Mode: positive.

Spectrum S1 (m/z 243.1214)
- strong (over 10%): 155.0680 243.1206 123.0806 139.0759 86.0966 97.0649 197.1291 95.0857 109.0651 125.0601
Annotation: Small ions: 139.0759 C8H11O2+, 125.0601 C7H9O2+, 109.0651 C7H9O+, 97.0649 C6H9O+, 95.0857 C7H11+, 86.0966 C5H12N+. Formula: undetermined. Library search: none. tR 1.2 min.

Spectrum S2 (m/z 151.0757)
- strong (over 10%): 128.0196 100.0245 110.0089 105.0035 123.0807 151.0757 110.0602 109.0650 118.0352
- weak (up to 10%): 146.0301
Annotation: Ion formula C9H11O2+; adduct and structure open. Some main peaks are unassigned, so the spectrum may be mixed. tR 1.2 min.

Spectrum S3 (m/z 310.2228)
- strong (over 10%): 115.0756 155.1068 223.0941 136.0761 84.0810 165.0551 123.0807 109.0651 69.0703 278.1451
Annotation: Ion formula probably C14H32NO6+. The call may need more than this one scan. tR 1.2 min.
Peak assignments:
69.0703: C5H9+
109.0651: C7H9O+
115.0756: C6H11O2+
155.1068: C9H15O2+

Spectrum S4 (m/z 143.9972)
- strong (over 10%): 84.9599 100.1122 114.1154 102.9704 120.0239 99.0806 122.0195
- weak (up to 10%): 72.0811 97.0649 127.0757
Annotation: Formula: undetermined. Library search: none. tR 1.2 min.

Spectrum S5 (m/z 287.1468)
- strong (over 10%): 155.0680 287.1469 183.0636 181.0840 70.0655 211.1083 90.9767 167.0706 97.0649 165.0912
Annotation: Small ions: 97.0649 C6H9O+, 70.0655 C4H8N+. Formula: undetermined. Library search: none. tR 1.2 min.

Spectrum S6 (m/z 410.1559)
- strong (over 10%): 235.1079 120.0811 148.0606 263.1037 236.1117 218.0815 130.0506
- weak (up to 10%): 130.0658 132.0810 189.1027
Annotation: [M+H]+ of C18H23N3O8; a weak lead is Asp-Phe-Glu, NC(CC(=O)O)C(=O)NC(Cc1ccccc1)C(=O)NC(CCC(=O)O)C(=O)O or something close to it. tR 1.2 min.
Peak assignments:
120.0811: C8H10N+
130.0506: C5H8NO3+
130.0658: C9H8N+
132.0810: C9H10N+
148.0606: C5H10NO4+
189.1027: C11H13N2O+
218.0815: C12H12NO3+
235.1079: C12H15N2O3+
263.1037: C13H15N2O4+
Candidates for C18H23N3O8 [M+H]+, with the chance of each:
Asp-Phe-Glu, NC(CC(=O)O)C(=O)NC(Cc1ccccc1)C(=O)NC(CCC(=O)O)C(=O)O (62%)
Phe-Asp-Glu, NC(Cc1ccccc1)C(=O)NC(CC(=O)O)C(=O)NC(CCC(=O)O)C(=O)O (8%)
other (30%)

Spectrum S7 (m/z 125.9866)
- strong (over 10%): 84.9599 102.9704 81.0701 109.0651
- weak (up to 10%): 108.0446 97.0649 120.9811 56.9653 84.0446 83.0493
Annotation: Likely calcium adduct ion: CaC3H4NO2+. tR 1.2 min.

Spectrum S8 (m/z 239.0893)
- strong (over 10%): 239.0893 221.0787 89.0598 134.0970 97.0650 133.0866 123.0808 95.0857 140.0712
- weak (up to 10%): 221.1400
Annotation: Neutral losses: H2O to 221.0787. Small ions: 134.0970 C9H12N+, 133.0866 C6H13O3+, 97.0650 C6H9O+, 95.0857 C7H11+, 89.0598 C4H9O2+. Formula: undetermined. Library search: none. tR 1.2 min.

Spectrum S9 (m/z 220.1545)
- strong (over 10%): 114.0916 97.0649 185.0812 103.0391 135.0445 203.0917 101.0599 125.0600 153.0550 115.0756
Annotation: Ion formula probably C10H22NO4+. tR 1.3 min.
Peak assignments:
97.0649: C6H9O+
101.0599: C5H9O2+
103.0391: C4H7O3+
114.0916: C6H12NO+
115.0756: C6H11O2+
125.0600: C7H9O2+ (C3H13NO2 lost)

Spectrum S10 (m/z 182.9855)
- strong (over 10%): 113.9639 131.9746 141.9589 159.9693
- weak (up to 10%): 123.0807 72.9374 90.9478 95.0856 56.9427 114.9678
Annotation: Likely inorganic or metal-containing ion. tR 1.3 min.

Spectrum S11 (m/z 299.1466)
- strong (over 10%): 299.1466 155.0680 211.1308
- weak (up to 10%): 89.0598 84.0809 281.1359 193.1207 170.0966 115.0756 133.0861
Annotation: Neutral losses: H2O to 281.1359. Small ions: 170.0966 C12H12N+, 133.0861 C6H13O3+, 115.0756 C6H11O2+, 89.0598 C4H9O2+, 84.0809 C5H10N+. Formula: undetermined. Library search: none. tR 1.3 min.

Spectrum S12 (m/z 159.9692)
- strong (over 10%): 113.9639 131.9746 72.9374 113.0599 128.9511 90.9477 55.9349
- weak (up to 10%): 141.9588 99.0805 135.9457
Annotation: Likely inorganic or metal-containing ion. tR 1.3 min.

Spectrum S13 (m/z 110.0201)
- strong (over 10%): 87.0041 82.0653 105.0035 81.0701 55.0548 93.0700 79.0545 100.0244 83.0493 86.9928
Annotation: Likely magnesium adduct ion: MgC2H4N3O+. tR 1.3 min.

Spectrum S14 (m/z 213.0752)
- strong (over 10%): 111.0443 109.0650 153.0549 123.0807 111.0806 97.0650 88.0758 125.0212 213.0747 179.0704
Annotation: Ion formula probably C10H13O5+. The call may need more than this one scan. tR 1.3 min.
Peak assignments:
97.0650: C6H9O+
109.0650: C7H9O+
111.0443: C6H7O2+
111.0806: C7H11O+
153.0549: C8H9O3+ (C2H4O2 lost)
213.0747: C10H13O5+ (precursor)

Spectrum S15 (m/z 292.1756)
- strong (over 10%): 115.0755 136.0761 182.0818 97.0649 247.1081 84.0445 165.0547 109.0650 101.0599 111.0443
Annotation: Ion formula probably C13H26NO6+. The call may need more than this one scan. tR 1.3 min.
Peak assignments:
97.0649: C6H9O+
101.0599: C5H9O2+
109.0650: C7H9O+
111.0443: C6H7O2+
115.0755: C6H11O2+

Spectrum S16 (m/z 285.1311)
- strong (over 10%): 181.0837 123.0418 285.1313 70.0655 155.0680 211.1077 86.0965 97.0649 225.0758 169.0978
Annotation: Small ions: 169.0978 C8H13N2O2+, 97.0649 C6H9O+, 86.0965 C5H12N+, 70.0655 C4H8N+. Formula: undetermined. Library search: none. tR 1.3 min.

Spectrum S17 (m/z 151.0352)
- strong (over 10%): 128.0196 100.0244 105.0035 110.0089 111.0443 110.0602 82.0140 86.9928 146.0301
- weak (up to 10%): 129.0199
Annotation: Likely magnesium adduct ion: MgC5H7N2O2+. tR 1.4 min.

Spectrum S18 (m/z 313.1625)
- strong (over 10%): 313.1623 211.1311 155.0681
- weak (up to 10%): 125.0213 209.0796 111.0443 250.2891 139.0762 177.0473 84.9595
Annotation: Ion formula probably C14H26NaO6+. tR 1.4 min.
Peak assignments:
111.0443: C6H7O2+
125.0213: C4H6NaO3+
139.0762: C8H11O2+
155.0681: C6H12NaO3+
209.0796: C9H14NaO4+
211.1311: C10H20NaO3+
313.1623: C14H26NaO6+ (precursor)

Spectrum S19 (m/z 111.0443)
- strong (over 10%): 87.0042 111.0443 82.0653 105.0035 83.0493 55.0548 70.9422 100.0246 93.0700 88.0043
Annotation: C6H7O2+; most likely C6H6O2 as [M+H]+. No structure assigned. tR 1.4 min.

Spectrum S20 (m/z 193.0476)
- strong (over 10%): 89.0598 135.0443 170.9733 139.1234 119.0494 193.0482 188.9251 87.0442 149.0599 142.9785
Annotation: Ion formula probably C8H10NaO4+. Another ion of the same compound would help confirm this. Some main peaks are unassigned, so the spectrum may be mixed. tR 1.4 min.

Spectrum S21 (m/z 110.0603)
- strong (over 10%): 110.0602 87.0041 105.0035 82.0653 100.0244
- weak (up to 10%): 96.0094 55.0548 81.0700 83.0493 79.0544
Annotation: Ion formula probably C6H8NO+. A better scan would help confirm this. tR 1.4 min.

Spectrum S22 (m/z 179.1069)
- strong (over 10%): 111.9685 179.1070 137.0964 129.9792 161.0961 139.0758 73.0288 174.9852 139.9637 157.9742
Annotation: Neutral losses: H2O to 161.0961. Small ions: 73.0288 C3H5O2+. Formula: undetermined. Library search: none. tR 1.4 min.

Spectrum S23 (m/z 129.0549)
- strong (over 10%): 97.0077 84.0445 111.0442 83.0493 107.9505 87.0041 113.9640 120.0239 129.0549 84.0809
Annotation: Neutral losses: H2O to 111.0442, CH2O2 to 83.0493. Small ions: 111.0442 C6H7O2+, 84.0445 C4H6NO+, 83.0493 C5H7O+. Formula: undetermined. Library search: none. tR 1.4 min.

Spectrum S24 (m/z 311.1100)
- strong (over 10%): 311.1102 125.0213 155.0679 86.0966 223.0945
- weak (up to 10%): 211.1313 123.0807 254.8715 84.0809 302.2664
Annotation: Small ions: 86.0966 C5H12N+, 84.0809 C5H10N+. Formula: undetermined. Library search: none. tR 1.4 min.

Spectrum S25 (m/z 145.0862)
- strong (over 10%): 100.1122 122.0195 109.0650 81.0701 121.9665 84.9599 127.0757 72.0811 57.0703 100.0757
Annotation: C7H13O3+; most likely C7H12O3 as [M+H]+. No structure assigned. Some main peaks are unassigned, so the spectrum may be mixed. tR 1.4 min.

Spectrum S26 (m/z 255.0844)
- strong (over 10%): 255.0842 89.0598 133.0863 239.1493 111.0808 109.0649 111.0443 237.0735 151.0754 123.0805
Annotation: Ion formula probably C10H16NaO6+. tR 1.4 min.
Peak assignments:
89.0598: C4H9O2+
109.0649: C7H9O+
111.0443: C6H7O2+
111.0808: C7H11O+
133.0863: C6H13O3+
151.0754: C9H11O2+
237.0735: C10H14NaO5+ (H2O lost)
255.0842: C10H16NaO6+ (precursor)

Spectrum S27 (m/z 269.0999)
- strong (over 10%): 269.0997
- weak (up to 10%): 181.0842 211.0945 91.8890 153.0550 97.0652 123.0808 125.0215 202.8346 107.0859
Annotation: Ion formula probably C11H18NaO6+. tR 1.5 min.
Peak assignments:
97.0652: C6H9O+
107.0859: C8H11+
125.0215: C4H6NaO3+
153.0550: C8H9O3+
181.0842: C8H14NaO3+ (C3H4O3 lost)
211.0945: C9H16NaO4+ (C2H2O2 lost)
269.0997: C11H18NaO6+ (precursor)
Candidates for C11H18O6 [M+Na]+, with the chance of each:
1-O,1-O-diethyl 3-O-methyl propane-1,1,3-tricarboxylate, CCOC(=O)C(CCC(=O)OC)C(=O)OCC (14%)
other (86%)

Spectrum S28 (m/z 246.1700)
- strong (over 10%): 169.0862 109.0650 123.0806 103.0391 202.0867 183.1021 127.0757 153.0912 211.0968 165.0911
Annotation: C12H24NO4+; most likely C12H20O4 as [M+NH4]+. No structure assigned. tR 1.5 min.
Peak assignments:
103.0391: C4H7O3+
109.0650: C7H9O+
127.0757: C7H11O2+
153.0912: C9H13O2+ (C3H11NO2 lost)
165.0911: C10H13O2+ (C2H11NO2 lost)
169.0862: C9H13O3+ (C3H11NO lost)
183.1021: C10H15O3+ (C2H9NO lost)

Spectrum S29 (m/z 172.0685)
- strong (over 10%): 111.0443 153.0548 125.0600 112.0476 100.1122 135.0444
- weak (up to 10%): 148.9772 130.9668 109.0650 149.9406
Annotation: C8H11O4+; most likely C8H10O4 as [M+H]+. No structure assigned. The selected precursor is its M+1 isotope peak. tR 1.5 min.

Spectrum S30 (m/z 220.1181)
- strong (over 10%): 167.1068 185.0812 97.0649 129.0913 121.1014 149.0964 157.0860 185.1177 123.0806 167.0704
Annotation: C9H18NO5+; most likely C9H14O5 as [M+NH4]+. No structure assigned. tR 1.5 min.
Peak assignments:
97.0649: C6H9O+
129.0913: C7H13O2+ (C2H5NO3 lost)
157.0860: C8H13O3+ (CH5NO2 lost)
167.0704: C9H11O3+ (2 H2O + NH3 lost)
185.0812: C9H13O4+ (H2O + NH3 lost)

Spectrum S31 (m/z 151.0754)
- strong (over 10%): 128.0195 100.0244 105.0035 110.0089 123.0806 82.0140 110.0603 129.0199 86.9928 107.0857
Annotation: Ion formula C9H11O2+; adduct and structure open. Some main peaks are unassigned, so the spectrum may be mixed. tR 1.6 min.

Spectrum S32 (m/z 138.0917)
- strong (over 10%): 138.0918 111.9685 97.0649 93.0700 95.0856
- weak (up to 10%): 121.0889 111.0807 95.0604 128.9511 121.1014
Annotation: Ion formula probably C8H12NO+. The call may need more than this one scan. tR 1.6 min.
Peak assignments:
93.0700: C7H9+ (CH3NO lost)
95.0856: C7H11+ (HNCO lost)
97.0649: C6H9O+ (C2H3N lost)
111.0807: C7H11O+ (HCN lost)
138.0918: C8H12NO+ (precursor)

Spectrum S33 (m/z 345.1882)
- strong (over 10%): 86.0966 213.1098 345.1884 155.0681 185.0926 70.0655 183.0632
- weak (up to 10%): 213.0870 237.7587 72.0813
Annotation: Small ions: 86.0966 C5H12N+, 72.0813 C4H10N+, 70.0655 C4H8N+. Formula: undetermined. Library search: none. tR 1.6 min.

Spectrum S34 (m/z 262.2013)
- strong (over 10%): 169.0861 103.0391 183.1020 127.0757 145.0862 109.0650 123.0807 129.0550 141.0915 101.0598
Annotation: Ion formula probably C13H28NO4+. The call may need more than this one scan. tR 1.6 min.
Peak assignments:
101.0598: C5H9O2+
103.0391: C4H7O3+
109.0650: C7H9O+
127.0757: C7H11O2+
129.0550: C6H9O3+
141.0915: C8H13O2+
145.0862: C7H13O3+

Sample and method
Organism: Mus musculus
Acquired on: Q Exactive
Material: feces
Treatment: mono-colonized with Prevotella copri
Data set: Mono-Colonized GF Reporter Mice
Keywords: Germ-free, Mouse
